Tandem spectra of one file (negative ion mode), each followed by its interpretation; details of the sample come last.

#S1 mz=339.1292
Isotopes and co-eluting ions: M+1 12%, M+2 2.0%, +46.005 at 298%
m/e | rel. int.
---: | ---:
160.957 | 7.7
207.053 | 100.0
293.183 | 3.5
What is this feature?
Ion formula C13H23O10-; adduct and structure open. A better scan would help confirm this. tR 25.2 min. Collision energy 35.

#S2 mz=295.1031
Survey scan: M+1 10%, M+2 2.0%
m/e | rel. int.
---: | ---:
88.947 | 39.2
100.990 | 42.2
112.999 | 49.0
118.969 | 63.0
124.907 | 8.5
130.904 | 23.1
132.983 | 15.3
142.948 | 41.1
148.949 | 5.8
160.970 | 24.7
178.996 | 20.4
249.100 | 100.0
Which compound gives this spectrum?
Ion formula C11H19O9-; adduct and structure open. A better scan would help confirm this. Much of the strong signal is not assigned to this ion. tR 25.7 min. Collision energy 35.

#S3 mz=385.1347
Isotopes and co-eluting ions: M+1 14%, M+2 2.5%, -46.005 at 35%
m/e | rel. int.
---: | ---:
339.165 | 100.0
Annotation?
Tentative composition C14H25O12-. Another ion of the same compound would help confirm this. Much of the strong signal is not assigned to this ion. tR 25.7 min. Collision energy 35.

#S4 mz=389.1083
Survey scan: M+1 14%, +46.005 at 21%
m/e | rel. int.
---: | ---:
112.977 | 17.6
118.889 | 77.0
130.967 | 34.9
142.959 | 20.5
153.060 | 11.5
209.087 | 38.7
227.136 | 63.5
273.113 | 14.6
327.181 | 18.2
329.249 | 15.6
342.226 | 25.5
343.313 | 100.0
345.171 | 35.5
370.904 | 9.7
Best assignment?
Tentative composition C16H21O11-. A better scan would help confirm this. Much of the strong signal is not assigned to this ion. tR 25.8 min. Collision energy 35.

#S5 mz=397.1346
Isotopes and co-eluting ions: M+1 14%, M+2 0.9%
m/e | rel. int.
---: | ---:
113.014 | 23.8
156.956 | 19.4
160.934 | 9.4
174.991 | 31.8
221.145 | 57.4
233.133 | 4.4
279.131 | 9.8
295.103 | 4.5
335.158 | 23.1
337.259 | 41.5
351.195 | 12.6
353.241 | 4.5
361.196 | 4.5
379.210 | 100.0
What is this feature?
Ion formula C15H25O12-; adduct and structure open. A better scan would help confirm this. Much of the strong signal is not assigned to this ion. tR 25.8 min. Collision energy 35.

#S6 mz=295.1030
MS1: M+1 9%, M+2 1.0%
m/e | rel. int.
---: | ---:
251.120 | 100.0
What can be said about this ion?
Ion formula C11H19O9-; adduct and structure open. A better scan would help confirm this. Much of the strong signal is not assigned to this ion. tR 25.6 min. Collision energy 35.

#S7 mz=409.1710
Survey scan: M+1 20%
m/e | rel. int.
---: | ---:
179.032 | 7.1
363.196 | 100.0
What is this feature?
Tentative composition C17H29O11-. A better scan would help confirm this. Much of the strong signal is not assigned to this ion. tR 25.3 min. Collision energy 35.

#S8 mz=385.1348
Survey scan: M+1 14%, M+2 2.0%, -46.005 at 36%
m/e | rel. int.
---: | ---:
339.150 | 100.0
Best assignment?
Ion formula C14H25O12-; adduct and structure open. A better scan would help confirm this. Much of the strong signal is not assigned to this ion. tR 25.7 min. Collision energy 35.

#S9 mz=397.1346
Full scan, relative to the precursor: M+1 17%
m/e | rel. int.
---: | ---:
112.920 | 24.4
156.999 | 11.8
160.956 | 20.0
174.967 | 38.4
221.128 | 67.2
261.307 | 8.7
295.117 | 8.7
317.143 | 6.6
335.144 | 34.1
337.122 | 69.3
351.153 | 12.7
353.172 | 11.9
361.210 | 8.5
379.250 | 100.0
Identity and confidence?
Ion formula C15H25O12-; adduct and structure open. A better scan would help confirm this. Much of the strong signal is not assigned to this ion. tR 25.1 min. Collision energy 35.

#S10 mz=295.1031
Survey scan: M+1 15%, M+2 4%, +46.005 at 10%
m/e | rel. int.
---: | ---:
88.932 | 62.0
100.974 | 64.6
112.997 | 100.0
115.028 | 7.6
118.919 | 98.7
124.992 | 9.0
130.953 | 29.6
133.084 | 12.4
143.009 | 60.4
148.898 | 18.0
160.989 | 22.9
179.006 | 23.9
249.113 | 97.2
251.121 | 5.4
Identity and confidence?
Ion formula C11H19O9-; adduct and structure open. A better scan would help confirm this. Much of the strong signal is not assigned to this ion. tR 25.1 min. Collision energy 35.

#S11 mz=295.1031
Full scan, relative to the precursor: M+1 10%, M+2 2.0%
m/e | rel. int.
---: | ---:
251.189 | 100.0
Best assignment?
Ion formula C11H19O9-; adduct and structure open. A better scan would help confirm this. Much of the strong signal is not assigned to this ion. tR 25.7 min. Collision energy 35.

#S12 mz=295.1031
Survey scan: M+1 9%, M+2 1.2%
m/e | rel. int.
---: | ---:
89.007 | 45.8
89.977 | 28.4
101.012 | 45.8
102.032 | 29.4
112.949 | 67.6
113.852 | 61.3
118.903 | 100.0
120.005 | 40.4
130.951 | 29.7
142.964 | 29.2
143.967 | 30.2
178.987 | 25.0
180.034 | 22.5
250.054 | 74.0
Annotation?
Ion formula C11H19O9-; adduct and structure open. A better scan would help confirm this. Much of the strong signal is not assigned to this ion. tR 25.4 min. Collision energy 35.

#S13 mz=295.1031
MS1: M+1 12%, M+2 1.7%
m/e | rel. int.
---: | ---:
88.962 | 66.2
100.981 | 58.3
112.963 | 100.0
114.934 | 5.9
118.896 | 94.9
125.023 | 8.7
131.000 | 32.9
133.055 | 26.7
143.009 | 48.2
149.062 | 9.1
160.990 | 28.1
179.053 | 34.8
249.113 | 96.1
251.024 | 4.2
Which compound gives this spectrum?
Ion formula C11H19O9-; adduct and structure open. A better scan would help confirm this. Much of the strong signal is not assigned to this ion. tR 25.1 min. Collision energy 35.

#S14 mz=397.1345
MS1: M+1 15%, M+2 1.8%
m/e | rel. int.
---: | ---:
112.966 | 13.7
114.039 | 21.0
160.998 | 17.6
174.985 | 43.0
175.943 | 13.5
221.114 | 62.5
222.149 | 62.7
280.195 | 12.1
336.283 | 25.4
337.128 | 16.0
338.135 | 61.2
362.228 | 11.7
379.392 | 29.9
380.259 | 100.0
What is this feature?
Ion formula C15H25O12-; adduct and structure open. A better scan would help confirm this. Much of the strong signal is not assigned to this ion. tR 25.3 min. Collision energy 35.

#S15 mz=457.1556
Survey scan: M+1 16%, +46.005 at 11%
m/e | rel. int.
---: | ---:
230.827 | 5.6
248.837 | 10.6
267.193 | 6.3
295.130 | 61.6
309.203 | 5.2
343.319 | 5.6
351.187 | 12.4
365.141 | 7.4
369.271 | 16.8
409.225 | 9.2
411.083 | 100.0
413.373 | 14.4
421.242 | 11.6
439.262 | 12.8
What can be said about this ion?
Tentative composition C17H29O14-. Another ion of the same compound would help confirm this. Much of the strong signal is not assigned to this ion. tR 25.6 min. Collision energy 35.

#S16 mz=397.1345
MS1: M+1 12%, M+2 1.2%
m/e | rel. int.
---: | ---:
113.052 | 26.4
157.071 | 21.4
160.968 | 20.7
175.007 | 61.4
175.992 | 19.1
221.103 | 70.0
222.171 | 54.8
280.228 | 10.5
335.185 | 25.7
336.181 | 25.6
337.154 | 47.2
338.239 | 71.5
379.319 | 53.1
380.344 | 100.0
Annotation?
Ion formula C15H25O12-; adduct and structure open. A better scan would help confirm this. Much of the strong signal is not assigned to this ion. tR 25.3 min. Collision energy 35.

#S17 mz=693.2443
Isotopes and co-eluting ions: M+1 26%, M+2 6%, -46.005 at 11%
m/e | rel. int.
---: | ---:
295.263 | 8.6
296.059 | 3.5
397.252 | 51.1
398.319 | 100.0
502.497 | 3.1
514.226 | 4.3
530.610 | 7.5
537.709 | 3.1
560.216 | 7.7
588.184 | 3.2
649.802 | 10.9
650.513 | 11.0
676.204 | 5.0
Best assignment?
Candidate ion formulas, none certain: C24H46N4O15PS- (score 0.29, explains 66%). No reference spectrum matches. tR 25.6 min. Collision energy 35.

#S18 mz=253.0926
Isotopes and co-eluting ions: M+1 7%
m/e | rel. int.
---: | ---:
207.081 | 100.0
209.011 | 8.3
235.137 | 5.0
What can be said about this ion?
Tentative composition C9H17O8-. Much of the strong signal is not assigned to this ion. tR 25.7 min. Collision energy 35.

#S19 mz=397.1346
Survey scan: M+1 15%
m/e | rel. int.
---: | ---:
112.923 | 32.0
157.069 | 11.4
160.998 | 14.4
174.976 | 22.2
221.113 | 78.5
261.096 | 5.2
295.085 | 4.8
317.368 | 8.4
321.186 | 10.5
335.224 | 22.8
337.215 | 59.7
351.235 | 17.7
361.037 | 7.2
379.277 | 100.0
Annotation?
Ion formula C15H25O12-; adduct and structure open. A better scan would help confirm this. Much of the strong signal is not assigned to this ion. tR 25.2 min. Collision energy 35.

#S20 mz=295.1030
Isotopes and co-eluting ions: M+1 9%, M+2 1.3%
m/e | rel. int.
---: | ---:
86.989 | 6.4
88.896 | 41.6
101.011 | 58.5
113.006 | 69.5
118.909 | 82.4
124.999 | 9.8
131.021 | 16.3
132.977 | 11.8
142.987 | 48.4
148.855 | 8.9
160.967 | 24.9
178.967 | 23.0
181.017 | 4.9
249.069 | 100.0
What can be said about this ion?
Ion formula C11H19O9-; adduct and structure open. A better scan would help confirm this. Much of the strong signal is not assigned to this ion. tR 25.7 min. Collision energy 35.

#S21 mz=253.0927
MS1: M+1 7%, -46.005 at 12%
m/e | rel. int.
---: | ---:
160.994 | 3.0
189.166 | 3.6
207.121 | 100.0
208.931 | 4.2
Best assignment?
Tentative composition C9H17O8-. Much of the strong signal is not assigned to this ion. tR 25.0 min. Collision energy 35.

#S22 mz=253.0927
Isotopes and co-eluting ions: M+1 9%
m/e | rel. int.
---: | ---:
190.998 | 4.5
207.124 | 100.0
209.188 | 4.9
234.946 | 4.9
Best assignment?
Tentative composition C9H17O8-. Much of the strong signal is not assigned to this ion. tR 25.1 min. Collision energy 35.

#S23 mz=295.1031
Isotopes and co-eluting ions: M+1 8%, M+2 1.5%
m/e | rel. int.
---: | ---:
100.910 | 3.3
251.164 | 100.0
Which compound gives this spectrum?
Ion formula C11H19O9-; adduct and structure open. A better scan would help confirm this. Much of the strong signal is not assigned to this ion. tR 25.6 min. Collision energy 35.

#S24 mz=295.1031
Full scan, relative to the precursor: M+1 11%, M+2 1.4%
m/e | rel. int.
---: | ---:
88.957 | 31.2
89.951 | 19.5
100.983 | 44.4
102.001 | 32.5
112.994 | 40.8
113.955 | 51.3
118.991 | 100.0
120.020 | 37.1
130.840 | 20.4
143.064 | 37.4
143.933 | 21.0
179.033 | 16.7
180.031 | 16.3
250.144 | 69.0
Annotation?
Ion formula C11H19O9-; adduct and structure open. A better scan would help confirm this. Much of the strong signal is not assigned to this ion. tR 25.4 min. Collision energy 35.

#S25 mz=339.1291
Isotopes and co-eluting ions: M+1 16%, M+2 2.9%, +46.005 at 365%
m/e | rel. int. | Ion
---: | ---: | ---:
160.965 | 8.8 | 
207.066 | 100.0 | C11H11O4-
293.190 | 3.2 | 
Annotation?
C13H23O10-; most likely C13H24O10 as [M-H]-. No structure assigned. A better scan would help confirm this. Estimated probability 0.81. tR 25.2 min. Collision energy 35.

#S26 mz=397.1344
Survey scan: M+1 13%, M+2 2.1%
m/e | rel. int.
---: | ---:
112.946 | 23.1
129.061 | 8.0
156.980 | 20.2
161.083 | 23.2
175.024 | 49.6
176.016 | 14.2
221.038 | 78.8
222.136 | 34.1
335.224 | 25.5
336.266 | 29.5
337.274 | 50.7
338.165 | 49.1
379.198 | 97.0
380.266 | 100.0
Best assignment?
Ion formula C15H25O12-; adduct and structure open. A better scan would help confirm this. Much of the strong signal is not assigned to this ion. tR 25.4 min. Collision energy 35.

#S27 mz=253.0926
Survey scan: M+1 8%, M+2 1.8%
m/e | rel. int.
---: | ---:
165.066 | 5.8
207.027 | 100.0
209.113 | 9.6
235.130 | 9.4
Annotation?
Tentative composition C9H17O8-. Much of the strong signal is not assigned to this ion. tR 25.7 min. Collision energy 35.

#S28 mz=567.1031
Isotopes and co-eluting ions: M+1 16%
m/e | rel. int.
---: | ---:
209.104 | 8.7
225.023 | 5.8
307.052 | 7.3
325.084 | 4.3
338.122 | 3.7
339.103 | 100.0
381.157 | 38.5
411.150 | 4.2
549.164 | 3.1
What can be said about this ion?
Candidate ion formulas, none certain: C22H23N4O12S- (score 0.17, explains 85%). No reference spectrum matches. tR 25.7 min. Collision energy 35.

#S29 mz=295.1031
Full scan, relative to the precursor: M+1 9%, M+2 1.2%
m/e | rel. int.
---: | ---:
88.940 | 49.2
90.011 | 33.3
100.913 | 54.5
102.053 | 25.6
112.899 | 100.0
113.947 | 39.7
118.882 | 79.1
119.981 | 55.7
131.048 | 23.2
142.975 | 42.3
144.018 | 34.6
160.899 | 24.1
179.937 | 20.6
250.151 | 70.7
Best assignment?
Ion formula C11H19O9-; adduct and structure open. A better scan would help confirm this. Much of the strong signal is not assigned to this ion. tR 25.3 min. Collision energy 35.

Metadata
Listed for the study as a whole: Petroselinum crispum, blank sample
MS platform: LTQ-FT (Thermo Fisher Scientific)
Run details: tissue: shoot; treatment: cultivation shelf grown, 15N labeled; cultivar: Paramount; organism: Petroselinum crispum
Data set: LC-MS analysis of parsley
